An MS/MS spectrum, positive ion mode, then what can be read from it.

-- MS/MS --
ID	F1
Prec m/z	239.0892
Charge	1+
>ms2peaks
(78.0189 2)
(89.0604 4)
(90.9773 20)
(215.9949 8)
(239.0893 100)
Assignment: Composition C10H16NaO5+; not identified further. Another ion of the same compound would help confirm this. Retention time: 3.8 min.

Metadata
Species: Mus musculus
MS platform: Q Exactive
Preparation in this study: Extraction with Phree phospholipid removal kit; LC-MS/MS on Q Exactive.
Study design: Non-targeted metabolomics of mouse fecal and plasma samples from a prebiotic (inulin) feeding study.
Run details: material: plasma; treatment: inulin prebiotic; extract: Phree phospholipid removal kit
Study: Plasma and Fecal Samples
Keywords: metabolomics, plasma
